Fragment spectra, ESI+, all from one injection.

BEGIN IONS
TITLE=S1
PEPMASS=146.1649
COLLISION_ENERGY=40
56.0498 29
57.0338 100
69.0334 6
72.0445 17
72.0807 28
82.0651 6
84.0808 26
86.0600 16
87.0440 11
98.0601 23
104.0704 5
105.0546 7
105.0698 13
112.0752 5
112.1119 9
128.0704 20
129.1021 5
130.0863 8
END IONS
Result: Composition C7H20N3+; not identified further. The spectrum may be mixed. RT 25.5 min.

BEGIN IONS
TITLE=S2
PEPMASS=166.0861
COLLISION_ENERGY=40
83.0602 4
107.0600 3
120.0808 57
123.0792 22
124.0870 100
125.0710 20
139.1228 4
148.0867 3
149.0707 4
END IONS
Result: Losses from the precursor: CH2O2 to 120.0808. Likely Phenylalanine, NC(Cc1ccccc1)C(=O)O (C9H11NO2, [M+H]+). The spectrum may be mixed. RT 25.6 min.

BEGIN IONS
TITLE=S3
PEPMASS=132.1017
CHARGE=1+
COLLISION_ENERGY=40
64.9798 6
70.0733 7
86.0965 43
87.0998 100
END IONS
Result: Losses from the precursor: CH2O2 to 86.0965. Composition C6H14NO2+; not identified further. Some main peaks are unassigned, so the spectrum may be mixed. RT 25.5 min.

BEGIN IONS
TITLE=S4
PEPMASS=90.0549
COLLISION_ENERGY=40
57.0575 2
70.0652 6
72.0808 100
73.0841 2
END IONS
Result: Composition C3H8NO2+; not identified further. Some main peaks are unassigned, so the spectrum may be mixed. The spectrum may be mixed. RT 25.6 min.

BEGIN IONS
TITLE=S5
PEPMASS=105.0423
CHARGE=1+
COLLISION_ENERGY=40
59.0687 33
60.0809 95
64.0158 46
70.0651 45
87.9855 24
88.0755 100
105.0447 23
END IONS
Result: Composition C4H6N2Na+; not identified further. Another ion of the same compound would help confirm this. RT 25.5 min.

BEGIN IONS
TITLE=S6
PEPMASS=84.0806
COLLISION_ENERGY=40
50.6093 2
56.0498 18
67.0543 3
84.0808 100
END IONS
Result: Losses from the precursor: C2H4 to 56.0498. Composition C5H10N+; not identified further. Possibly formed in the source. Confidence 1.00. The spectrum may be mixed. RT 25.5 min.

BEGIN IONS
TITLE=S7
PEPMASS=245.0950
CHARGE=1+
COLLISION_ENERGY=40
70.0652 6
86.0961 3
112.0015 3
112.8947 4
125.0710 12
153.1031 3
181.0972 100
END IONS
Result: Main product ions: 181.0972 C9H13N2O2+, 125.0710 C6H9N2O+. [M+H]+ of C10H16N2O3S; a weak lead is Cyclo(L-Pro-OMet), C[S+]([O-])CCC1NC(=O)C2CCCN2C1=O or something close to it. Confidence 0.61. RT 25.5 min.
Candidates for C10H16N2O3S [M+H]+, with the chance of each: Cyclo(L-Pro-OMet), C[S+]([O-])CCC1NC(=O)C2CCCN2C1=O, p=0.61; none of these, p=0.39

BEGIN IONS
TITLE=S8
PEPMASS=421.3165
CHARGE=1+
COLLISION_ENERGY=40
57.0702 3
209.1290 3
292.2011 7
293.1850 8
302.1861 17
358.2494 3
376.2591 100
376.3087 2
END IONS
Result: Losses from the precursor: C2H7N to 376.2591. Tentative formulas, best first: C23H41N4O3+ (score 0.38, explains 72%). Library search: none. RT 25.2 min.

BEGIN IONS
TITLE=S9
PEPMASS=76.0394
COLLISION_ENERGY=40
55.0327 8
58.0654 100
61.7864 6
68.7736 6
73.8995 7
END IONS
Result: Ion formula probably C2H6NO2+. Some main peaks are unassigned, so the spectrum may be mixed. The spectrum may be mixed. RT 25.2 min.

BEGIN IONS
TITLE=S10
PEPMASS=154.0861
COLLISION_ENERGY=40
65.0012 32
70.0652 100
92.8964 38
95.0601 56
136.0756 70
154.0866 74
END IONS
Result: Losses from the precursor: H2O to 136.0756. Peaks explained: 136.0756 C8H10NO+, 70.0652 C4H8N+. Likely formula C8H11NO2 ([M+H]+, ion C8H12NO2+). Confidence 0.78. The spectrum may be mixed. RT 25.6 min.
Candidates for C8H11NO2 [M+H]+, with the chance of each: 4-Deoxypyridoxine, Cc1ncc(CO)c(C)c1O, p=0.34; CC(=O)C1CC=CCNC1=O (in silico), p=0.03; none of these, p=0.63

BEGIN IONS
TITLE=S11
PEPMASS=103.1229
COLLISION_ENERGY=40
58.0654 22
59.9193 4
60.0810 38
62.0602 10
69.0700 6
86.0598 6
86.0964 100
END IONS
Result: Losses from the precursor: NH3 to 86.0964, C2H7N to 58.0654. Likely Cadaverine, NCCCCCN (C5H14N2, [M+H]+). Confidence 0.72. RT 25.6 min.
Candidates for C5H14N2 [M+H]+, with the chance of each: Cadaverine, NCCCCCN, p=0.72; none of these, p=0.28

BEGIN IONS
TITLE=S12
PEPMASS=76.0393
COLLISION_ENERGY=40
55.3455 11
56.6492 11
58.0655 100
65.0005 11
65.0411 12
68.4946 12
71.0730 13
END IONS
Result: Composition C2H6NO2+; not identified further. Some main peaks are unassigned, so the spectrum may be mixed. The spectrum may be mixed. RT 25.6 min.

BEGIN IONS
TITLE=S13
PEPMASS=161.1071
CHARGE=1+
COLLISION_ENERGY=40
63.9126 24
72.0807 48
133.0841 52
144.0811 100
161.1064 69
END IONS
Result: Losses from the precursor: NH3 to 144.0811. Likely formula C10H12N2 ([M+H]+, ion C10H13N2+). Confidence 0.79. RT 25.3 min.
Candidates for C10H12N2 [M+H]+, with the chance of each: Anatabine, C1=CCC(c2cccnc2)NC1, p=0.30; Tryptamine, NCCc1c[nH]c2ccccc12, p=0.06; (2-methyl-3H-indol-5-yl)methanamine, CC1=Nc2ccc(CN)cc2C1, p=0.05; none of these, p=0.59

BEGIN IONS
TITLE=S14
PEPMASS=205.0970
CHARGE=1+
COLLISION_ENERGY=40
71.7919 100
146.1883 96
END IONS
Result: Ion formula probably C11H13N2O2+. This scan alone may not settle the call. The spectrum may be mixed. RT 25.3 min.

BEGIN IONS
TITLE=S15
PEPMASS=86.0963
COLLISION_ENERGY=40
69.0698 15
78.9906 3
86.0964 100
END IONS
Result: Losses from the precursor: NH3 to 69.0698. Composition C5H12N+; not identified further. This scan alone may not settle the call. Confidence 0.98. RT 25.2 min.

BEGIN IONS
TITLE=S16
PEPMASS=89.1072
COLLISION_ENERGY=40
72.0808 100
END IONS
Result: Losses from the precursor: NH3 to 72.0808. Likely formula C4H12N2 ([M+H]+, ion C4H13N2+). Likely class: Organonitrogen compounds. Confidence 0.82. RT 25.3 min.
Candidates for C4H12N2 [M+H]+, with the chance of each: Putrescine, NCCCCN, p=0.36; 1,1-Dimethylethylenediamine, CN(C)CCN, p=0.05; N-Ethylethylenediamine, CCNCCN, p=0.03; none of these, p=0.56

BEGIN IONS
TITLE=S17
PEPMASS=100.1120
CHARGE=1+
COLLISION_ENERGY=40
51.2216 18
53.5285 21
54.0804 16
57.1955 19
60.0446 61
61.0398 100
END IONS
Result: Ion formula probably C6H14N+. Some main peaks are unassigned, so the spectrum may be mixed. RT 25.6 min.

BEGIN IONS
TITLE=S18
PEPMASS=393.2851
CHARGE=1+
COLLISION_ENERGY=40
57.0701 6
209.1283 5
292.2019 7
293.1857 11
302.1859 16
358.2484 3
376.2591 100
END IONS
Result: Losses from the precursor: NH3 to 376.2591. [M+NH4]+ of C21H33N3O3; best candidate, uncertain: CC(C)(C)C(=O)Nc1cc(NC(=O)C(C)(C)C)cc(NC(=O)C(C)(C)C)c1. Confidence 0.65. RT 25.3 min.
Candidates for C21H33N3O3 [M+NH4]+, with the chance of each: CC(C)(C)C(=O)Nc1cc(NC(=O)C(C)(C)C)cc(NC(=O)C(C)(C)C)c1, p=0.65; N-[3,5-bis(2-methylbutanoylamino)phenyl]-2-methylbutanamide, CCC(C)C(=O)Nc1cc(NC(=O)C(C)CC)cc(NC(=O)C(C)CC)c1, p=0.05; none of these, p=0.30

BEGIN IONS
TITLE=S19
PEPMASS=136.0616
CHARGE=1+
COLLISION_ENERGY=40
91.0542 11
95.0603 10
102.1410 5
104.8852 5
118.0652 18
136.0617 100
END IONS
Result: Ion formula probably C5H6N5+. RT 25.4 min.

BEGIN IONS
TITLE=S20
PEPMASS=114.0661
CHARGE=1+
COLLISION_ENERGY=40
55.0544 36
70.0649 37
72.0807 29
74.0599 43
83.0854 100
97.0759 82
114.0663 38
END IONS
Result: Likely formula C4H7N3O ([M+H]+, ion C4H8N3O+). The spectrum may be mixed. RT 25.4 min.

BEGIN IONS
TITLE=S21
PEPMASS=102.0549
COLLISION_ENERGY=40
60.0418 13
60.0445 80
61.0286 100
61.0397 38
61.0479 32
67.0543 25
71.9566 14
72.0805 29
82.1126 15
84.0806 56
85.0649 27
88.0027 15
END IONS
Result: Losses from the precursor: C2H2O to 60.0445. Peaks explained: 61.0286 C2H5O2+, 60.0445 C2H6NO+. Composition C4H8NO2+; not identified further. Possibly formed in the source. Some main peaks are unassigned, so the spectrum may be mixed. RT 25.1 min.

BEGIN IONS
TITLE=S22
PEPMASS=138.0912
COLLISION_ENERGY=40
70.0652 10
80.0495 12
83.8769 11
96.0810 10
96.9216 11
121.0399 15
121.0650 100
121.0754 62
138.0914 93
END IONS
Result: Losses from the precursor: NH3 to 121.0650. Fragment formulas: 121.0650 C8H9O+, 80.0495 C5H6N+. [M+H]+ of C8H11NO; best candidate, uncertain: Tyramine, NCCc1ccc(O)cc1. Confidence 0.58. The spectrum may be mixed. RT 25.4 min.
Candidates for C8H11NO [M+H]+, with the chance of each: Tyramine, NCCc1ccc(O)cc1, p=0.58; m-Tyramine, NCCc1cccc(O)c1, p=0.04; none of these, p=0.38

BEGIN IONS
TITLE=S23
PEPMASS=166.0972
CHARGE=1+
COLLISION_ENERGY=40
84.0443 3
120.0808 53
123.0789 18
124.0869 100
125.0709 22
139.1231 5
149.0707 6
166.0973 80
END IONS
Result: Losses from the precursor: C2H2O to 124.0869. Likely formula C8H11N3O ([M+H]+, ion C8H12N3O+). Confidence 0.84. The spectrum may be mixed. RT 25.5 min.

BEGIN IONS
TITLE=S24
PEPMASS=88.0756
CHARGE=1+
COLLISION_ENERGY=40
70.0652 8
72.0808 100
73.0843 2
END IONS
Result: Composition C4H10NO+; not identified further. RT 25.4 min.

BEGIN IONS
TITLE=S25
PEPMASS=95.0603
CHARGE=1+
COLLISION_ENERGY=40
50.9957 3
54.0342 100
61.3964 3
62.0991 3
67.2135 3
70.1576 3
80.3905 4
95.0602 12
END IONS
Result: Composition C5H7N2+; not identified further. This scan alone may not settle the call. Confidence 0.98. RT 25.6 min.

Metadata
Organism: Mus musculus
Acquired on: Thermo Q Exactive Orbitrap
Study design: Untargeted metabolomics of mouse tumor antigen-specific OT-1 T cells with chronic ATF4 expression, comparing two genotypes with four biological replicates each. The study examines how sustained ATF4 activity alters T cell mitochondrial and TCA cycle metabolism.
Preparation in this study: T cells washed with saline, extracted in 80% methanol with three freeze-thaw cycles, overnight at -20 C; supernatant analysed by HILIC (XBridge Amide) LC-MS/MS on Q Exactive Orbitrap, polarity switching.
Sample metadata: extract: 80% methanol; material: T cells; chromatography: HILIC; XBridge Amide (100 x 4.6mm,3.5um)
Repository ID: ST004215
